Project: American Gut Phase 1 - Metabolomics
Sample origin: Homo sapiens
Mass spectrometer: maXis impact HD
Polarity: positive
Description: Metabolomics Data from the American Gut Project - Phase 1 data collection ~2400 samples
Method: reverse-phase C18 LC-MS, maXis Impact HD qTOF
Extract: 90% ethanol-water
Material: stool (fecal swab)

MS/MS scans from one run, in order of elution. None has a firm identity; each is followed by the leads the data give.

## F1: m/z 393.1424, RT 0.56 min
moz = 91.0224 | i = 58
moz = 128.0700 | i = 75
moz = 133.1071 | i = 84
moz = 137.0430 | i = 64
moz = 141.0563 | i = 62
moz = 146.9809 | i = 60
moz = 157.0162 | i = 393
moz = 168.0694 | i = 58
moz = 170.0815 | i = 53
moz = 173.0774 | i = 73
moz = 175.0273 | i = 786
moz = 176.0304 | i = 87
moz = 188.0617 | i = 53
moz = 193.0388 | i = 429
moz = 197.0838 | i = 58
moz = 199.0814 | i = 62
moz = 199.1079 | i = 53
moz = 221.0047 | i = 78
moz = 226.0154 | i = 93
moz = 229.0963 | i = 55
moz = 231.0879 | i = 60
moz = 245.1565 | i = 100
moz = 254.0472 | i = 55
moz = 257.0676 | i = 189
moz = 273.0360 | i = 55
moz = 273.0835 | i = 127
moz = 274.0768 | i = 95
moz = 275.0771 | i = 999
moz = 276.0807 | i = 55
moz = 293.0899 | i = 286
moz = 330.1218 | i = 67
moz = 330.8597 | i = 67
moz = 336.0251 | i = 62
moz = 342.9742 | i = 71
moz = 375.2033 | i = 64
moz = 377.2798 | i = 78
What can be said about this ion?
Ion C20H22N2NaO5+, likely [M+Na]+ of C20H22N2O5; structure open. Estimated probability 0.79.
Peak assignments: 128.0700 C6H10NO2+ | 146.9809 C4N2NaO3+ | 170.0815 C8H12NO3+ | 173.0774 C6H14NaO4+ | 199.1079 C9H15N2O3+ | 229.0963 C13H13N2O2+ | 257.0676 C15H10N2NaO+ | 273.0835 C12H14N2NaO4+ | 275.0771 C12H14NNaO5+• | 293.0899 C15H14N2NaO3+

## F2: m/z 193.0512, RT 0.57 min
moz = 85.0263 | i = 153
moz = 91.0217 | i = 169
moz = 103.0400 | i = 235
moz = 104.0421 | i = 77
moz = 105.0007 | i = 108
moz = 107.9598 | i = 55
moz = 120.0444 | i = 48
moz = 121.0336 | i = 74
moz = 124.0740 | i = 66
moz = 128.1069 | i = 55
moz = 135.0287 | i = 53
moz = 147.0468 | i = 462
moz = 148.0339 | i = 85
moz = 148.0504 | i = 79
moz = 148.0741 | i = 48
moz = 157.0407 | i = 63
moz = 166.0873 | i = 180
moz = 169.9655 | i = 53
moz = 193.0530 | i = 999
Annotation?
Neutral losses: CH2O2 to 147.0468.

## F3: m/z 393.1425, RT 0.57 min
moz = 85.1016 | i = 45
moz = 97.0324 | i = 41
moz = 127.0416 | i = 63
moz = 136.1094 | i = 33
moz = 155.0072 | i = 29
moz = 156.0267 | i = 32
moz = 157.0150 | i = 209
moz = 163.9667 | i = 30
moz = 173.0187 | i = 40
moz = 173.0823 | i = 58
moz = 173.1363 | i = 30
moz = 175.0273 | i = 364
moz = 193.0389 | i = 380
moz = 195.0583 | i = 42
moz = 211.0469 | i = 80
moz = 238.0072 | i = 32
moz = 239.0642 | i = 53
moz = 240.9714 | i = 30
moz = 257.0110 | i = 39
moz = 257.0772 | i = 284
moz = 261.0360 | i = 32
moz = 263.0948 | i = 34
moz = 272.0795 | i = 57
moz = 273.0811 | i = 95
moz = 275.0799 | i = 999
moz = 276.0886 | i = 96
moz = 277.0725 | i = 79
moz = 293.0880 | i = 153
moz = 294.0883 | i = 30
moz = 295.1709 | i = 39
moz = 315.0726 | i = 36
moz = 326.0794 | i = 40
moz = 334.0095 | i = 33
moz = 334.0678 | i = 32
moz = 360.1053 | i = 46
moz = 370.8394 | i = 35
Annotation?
Ion C20H22N2NaO5+, likely [M+Na]+ of C20H22N2O5; structure open. A better scan would help confirm this. Estimated probability 0.74.
Peak assignments: 85.1016 C6H13+ | 173.0187 C5H5N2O5+ | 211.0469 C10H8N2NaO2+ | 239.0642 C8H12N2NaO5+ | 257.0772 C13H14NaO4+ | 275.0799 C15H12N2NaO2+

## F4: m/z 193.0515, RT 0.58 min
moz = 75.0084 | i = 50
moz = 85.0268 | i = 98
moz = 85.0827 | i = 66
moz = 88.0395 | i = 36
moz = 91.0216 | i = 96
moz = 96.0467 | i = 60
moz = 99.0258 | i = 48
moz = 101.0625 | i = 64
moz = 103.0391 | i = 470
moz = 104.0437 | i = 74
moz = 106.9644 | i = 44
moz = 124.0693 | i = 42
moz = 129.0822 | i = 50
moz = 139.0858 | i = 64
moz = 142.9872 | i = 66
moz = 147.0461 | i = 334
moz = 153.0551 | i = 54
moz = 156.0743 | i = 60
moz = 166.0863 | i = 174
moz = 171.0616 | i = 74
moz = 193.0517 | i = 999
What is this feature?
Neutral losses: CH2O2 to 147.0461. Fragments with one fitting formula: 153.0551 C8H9O3+, 103.0391 C4H7O3+.

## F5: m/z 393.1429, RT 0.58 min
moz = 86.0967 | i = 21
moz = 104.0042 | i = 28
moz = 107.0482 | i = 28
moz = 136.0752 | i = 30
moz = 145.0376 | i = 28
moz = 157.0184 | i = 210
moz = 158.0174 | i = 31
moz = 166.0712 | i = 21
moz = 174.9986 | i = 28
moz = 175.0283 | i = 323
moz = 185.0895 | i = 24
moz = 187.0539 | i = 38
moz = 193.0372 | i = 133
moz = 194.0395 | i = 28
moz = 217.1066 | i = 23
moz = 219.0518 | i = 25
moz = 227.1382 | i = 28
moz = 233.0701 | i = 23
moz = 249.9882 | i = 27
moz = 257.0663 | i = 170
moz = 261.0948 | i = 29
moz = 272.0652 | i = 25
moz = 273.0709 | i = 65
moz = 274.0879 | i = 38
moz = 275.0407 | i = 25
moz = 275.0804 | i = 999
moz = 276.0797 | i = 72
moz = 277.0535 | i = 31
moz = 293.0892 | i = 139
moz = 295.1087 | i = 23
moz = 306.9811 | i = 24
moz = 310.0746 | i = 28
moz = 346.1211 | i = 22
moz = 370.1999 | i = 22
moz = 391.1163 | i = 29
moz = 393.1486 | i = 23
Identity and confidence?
Ion C20H22N2NaO5+, likely [M+Na]+ of C20H22N2O5; structure open. A better scan would help confirm this. Estimated probability 0.74.
Peak assignments: 193.0372 C10H6N2NaO+ | 257.0663 C12H12NNaO4+• | 275.0804 C17H11N2O2+ | 293.0892 C15H14N2NaO3+

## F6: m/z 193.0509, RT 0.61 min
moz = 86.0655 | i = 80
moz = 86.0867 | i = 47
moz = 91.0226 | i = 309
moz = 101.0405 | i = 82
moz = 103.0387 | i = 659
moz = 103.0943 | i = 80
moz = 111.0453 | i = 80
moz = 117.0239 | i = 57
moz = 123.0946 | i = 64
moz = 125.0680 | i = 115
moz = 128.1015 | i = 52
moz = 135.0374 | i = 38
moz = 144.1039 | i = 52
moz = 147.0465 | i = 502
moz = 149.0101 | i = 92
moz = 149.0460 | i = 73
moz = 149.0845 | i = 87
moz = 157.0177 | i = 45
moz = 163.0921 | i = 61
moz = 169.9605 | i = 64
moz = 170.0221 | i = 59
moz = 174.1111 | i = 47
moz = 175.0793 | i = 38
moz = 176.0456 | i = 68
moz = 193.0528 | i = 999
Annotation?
Neutral losses: CH2O2 to 147.0465. Fragments with one fitting formula: 103.0387 C4H7O3+.

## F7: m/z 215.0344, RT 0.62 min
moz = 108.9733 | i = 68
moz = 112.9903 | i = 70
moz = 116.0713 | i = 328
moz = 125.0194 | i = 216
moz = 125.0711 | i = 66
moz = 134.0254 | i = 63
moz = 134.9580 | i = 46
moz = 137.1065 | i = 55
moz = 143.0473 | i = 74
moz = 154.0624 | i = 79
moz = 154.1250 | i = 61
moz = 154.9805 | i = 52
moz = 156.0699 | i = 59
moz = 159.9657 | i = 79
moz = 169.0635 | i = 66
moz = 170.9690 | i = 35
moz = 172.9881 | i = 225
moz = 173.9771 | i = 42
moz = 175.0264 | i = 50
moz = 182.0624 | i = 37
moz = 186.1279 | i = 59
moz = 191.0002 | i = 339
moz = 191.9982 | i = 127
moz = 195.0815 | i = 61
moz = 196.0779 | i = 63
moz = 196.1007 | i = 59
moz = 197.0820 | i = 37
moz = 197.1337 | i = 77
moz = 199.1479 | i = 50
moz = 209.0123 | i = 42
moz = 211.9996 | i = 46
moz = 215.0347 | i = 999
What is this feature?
Best ion formula, uncertain: C7H12NaO4S+. This ion alone may not settle the call.

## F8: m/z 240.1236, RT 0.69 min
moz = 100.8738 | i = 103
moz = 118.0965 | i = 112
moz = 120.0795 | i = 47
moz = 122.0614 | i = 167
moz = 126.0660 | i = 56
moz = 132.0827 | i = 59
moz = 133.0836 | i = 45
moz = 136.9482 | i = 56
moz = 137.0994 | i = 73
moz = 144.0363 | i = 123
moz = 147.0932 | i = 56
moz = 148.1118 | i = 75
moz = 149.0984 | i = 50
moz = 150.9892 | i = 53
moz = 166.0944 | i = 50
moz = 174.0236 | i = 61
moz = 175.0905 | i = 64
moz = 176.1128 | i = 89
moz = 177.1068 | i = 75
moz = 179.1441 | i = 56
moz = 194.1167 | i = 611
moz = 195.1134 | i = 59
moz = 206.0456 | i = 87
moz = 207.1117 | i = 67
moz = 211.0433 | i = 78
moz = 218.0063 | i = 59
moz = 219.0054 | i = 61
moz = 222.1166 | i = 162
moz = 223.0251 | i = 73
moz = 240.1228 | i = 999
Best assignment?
Ion C12H18NO4+, likely [M+H]+ of C12H17NO4; structure open.

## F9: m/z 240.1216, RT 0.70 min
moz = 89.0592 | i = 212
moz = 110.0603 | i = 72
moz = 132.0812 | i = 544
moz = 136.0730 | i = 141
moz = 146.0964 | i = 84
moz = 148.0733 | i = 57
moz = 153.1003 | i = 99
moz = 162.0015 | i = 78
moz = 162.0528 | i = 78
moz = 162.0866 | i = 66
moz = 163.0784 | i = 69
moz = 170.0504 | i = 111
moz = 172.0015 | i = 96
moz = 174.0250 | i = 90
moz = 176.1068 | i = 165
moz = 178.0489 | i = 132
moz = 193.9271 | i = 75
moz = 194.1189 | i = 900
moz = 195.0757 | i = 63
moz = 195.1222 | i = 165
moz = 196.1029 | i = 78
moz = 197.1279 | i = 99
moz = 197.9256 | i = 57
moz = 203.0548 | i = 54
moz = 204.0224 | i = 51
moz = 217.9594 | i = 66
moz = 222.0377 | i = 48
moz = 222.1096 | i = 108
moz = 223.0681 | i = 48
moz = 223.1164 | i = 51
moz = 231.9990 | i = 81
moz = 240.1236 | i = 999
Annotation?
Fragments with one fitting formula: 146.0964 C10H12N+, 132.0812 C9H10N+, 110.0603 C6H8NO+, 89.0592 C4H9O2+. Often a marker: 89.0592 (polyethylene glycol unit); isomers are possible.

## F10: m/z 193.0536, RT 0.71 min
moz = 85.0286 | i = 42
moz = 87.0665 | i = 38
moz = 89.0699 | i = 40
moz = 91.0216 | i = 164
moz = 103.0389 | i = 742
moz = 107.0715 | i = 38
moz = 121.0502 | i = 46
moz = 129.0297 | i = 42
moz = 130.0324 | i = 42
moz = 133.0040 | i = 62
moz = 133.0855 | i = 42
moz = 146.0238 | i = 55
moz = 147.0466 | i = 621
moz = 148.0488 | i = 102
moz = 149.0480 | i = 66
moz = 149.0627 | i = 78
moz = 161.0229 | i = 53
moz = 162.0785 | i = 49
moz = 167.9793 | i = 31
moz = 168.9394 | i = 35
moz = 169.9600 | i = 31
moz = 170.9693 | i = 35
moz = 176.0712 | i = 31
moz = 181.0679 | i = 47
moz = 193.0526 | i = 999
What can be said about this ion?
Ion C7H13O4S+, likely [M+H]+ of C7H12O4S; structure open. A better scan would help confirm this. Estimated probability 0.72.
Peak assignments: 85.0286 C4H5O2+ | 91.0216 C3H7OS+ | 103.0389 C4H7O3+ loss of C3H6OS | 121.0502 C4H9O4+ loss of C3H4S | 133.0855 C6H13O3+ loss of COS | 147.0466 C6H11O2S+ loss of CH2O2 | 149.0627 C6H13O2S+ loss of CO2 | 193.0526 C7H13O4S+ precursor

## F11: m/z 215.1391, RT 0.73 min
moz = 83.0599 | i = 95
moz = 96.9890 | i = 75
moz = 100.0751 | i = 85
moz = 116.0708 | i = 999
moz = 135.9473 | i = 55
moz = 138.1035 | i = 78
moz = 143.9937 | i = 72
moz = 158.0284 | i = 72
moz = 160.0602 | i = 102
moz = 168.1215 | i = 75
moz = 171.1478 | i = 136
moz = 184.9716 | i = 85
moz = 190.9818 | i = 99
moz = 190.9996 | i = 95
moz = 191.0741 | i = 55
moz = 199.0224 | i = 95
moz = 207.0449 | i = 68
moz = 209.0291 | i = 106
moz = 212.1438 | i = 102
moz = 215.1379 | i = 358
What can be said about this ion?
Best ion formula, uncertain: C10H19N2O3+. Class: Carboxylic acids and derivatives. Estimated probability 0.61.
Ranked candidates for C10H18N2O3 [M+H]+: 0.36 Valylproline, CC(C)C(N)C(=O)N1CCCC1C(=O)O | 0.64 something else
Peak assignments: 83.0599 C4H7N2+ | 100.0751 C5H10NO+ | 116.0708 C5H10NO2+ loss of C5H9NO | 215.1379 C10H19N2O3+ precursor

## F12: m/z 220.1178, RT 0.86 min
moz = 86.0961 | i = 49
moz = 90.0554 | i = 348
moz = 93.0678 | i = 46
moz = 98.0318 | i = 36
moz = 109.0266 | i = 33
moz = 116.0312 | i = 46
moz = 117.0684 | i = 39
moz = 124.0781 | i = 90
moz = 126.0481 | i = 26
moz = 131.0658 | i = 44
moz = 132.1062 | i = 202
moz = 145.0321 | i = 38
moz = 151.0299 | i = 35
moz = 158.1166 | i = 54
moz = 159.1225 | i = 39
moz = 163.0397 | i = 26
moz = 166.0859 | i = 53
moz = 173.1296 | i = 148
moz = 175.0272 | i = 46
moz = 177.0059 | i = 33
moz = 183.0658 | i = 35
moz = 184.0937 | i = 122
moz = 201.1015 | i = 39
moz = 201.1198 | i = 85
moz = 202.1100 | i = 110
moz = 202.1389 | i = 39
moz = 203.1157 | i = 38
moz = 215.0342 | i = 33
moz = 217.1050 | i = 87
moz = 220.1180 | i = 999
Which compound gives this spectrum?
Tentatively pantothenic acid, CC(C)(CO)C(O)C(=O)NCCC(=O)O (C9H17NO5, [M+H]+).

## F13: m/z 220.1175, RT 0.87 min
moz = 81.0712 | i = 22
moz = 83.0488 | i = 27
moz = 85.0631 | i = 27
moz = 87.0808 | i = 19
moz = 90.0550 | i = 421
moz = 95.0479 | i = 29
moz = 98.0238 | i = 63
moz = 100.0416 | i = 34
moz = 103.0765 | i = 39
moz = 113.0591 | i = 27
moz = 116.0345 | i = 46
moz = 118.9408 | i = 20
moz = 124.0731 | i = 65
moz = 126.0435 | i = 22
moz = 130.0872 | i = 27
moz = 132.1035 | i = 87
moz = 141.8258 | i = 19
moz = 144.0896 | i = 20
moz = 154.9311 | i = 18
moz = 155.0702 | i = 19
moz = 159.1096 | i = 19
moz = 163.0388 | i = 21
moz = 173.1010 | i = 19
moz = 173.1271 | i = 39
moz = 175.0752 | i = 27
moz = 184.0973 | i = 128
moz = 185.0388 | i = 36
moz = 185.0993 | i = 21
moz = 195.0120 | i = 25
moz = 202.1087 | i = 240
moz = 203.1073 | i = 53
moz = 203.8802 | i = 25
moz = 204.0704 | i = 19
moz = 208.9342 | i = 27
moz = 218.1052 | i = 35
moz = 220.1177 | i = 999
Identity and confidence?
Tentatively pantothenic acid, CC(C)(CO)C(O)C(=O)NCCC(=O)O (C9H17NO5, [M+H]+). Estimated probability 0.58.
Ranked candidates for C9H17NO5 [M+H]+: 0.58 pantothenic acid, CC(C)(CO)C(O)C(=O)NCCC(=O)O | 0.42 something else
Peak assignments: 83.0488 C5H7O+ | 87.0808 C5H11O+ | 90.0550 C3H8NO2+ | 98.0238 C4H4NO2+ | 113.0591 C6H9O2+ | 116.0345 C4H6NO3+ | 155.0702 C8H11O3+ loss of CH7NO2 | 184.0973 C9H14NO3+ loss of 2 H2O | 220.1177 C9H18NO5+ precursor

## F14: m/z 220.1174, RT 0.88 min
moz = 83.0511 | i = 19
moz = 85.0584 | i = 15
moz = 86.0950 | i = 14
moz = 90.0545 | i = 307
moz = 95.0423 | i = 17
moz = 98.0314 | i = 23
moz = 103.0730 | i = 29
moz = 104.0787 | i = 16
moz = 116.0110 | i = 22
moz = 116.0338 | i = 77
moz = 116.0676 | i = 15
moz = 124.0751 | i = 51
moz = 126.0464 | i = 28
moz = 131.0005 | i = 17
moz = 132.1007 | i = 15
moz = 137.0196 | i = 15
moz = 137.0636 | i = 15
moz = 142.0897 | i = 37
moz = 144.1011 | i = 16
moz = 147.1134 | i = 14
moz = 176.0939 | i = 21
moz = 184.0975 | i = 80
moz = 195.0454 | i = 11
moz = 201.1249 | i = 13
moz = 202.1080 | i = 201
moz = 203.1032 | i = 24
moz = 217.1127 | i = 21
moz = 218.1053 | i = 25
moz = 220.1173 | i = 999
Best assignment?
Likely pantothenic acid, CC(C)(CO)C(O)C(=O)NCCC(=O)O (C9H17NO5, [M+H]+). Estimated probability 0.87.
Ranked candidates for C9H17NO5 [M+H]+: 0.87 pantothenic acid, CC(C)(CO)C(O)C(=O)NCCC(=O)O | 0.13 something else
Peak assignments: 90.0545 C3H8NO2+ | 116.0338 C4H6NO3+ from *C(=O)NCCC(=O)O | 124.0751 C7H10NO+ loss of C2H8O4 | 144.1011 C7H14NO2+ loss of C2H4O3 | 184.0975 C9H14NO3+ loss of 2 H2O | 202.1080 C9H16NO4+ loss of H2O | 220.1173 C9H18NO5+ precursor

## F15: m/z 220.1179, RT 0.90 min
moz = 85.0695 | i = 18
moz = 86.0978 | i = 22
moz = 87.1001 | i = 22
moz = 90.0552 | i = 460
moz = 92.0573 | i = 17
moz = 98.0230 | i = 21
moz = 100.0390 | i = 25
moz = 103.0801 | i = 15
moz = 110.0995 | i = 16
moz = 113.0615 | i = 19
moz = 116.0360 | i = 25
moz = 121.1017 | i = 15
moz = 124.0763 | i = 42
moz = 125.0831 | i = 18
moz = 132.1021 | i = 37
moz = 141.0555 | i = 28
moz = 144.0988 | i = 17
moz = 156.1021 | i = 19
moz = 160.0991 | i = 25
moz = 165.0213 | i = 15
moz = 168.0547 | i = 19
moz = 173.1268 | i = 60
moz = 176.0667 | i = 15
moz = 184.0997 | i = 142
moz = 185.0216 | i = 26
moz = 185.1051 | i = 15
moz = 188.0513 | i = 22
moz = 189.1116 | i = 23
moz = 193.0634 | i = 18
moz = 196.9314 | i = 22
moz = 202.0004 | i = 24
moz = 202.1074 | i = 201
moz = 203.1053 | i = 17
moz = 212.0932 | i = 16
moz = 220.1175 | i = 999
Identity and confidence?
Likely pantothenic acid, CC(C)(CO)C(O)C(=O)NCCC(=O)O (C9H17NO5, [M+H]+). A better scan would help confirm this. Estimated probability 0.86.
Ranked candidates for C9H17NO5 [M+H]+: 0.86 pantothenic acid, CC(C)(CO)C(O)C(=O)NCCC(=O)O | 0.14 something else
Peak assignments: 90.0552 C3H8NO2+ | 98.0230 C4H4NO2+ | 100.0390 C4H6NO2+ | 124.0763 C7H10NO+ loss of C2H8O4 | 132.1021 C6H14NO2+ loss of C3H4O3 | 141.0555 C7H9O3+ loss of C2H9NO2 | 156.1021 C8H14NO2+ loss of CH2O2 + H2O | 202.1074 C9H16NO4+ loss of H2O | 220.1175 C9H18NO5+ precursor

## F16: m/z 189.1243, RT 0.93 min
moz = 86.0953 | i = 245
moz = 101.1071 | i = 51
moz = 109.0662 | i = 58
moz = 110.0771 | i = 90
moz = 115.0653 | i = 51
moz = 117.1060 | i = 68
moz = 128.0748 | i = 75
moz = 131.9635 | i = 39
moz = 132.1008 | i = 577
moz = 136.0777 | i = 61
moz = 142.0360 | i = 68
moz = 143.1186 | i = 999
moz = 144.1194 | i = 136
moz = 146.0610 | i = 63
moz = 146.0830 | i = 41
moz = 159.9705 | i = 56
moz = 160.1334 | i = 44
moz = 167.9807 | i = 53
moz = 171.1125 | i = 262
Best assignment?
[M+H]+ of C8H16N2O3; a weak lead is Gly-Leu, CC(C)CC(NC(=O)CN)C(=O)O or something close to it. A better scan would help confirm this. Estimated probability 0.53.
Ranked candidates for C8H16N2O3 [M+H]+: 0.53 Gly-Leu, CC(C)CC(NC(=O)CN)C(=O)O | 0.47 something else
Peak assignments: 101.1071 C5H13N2+ loss of C3H4O3 | 143.1186 C7H15N2O+ loss of CH2O2 | 171.1125 C8H15N2O2+ loss of H2O
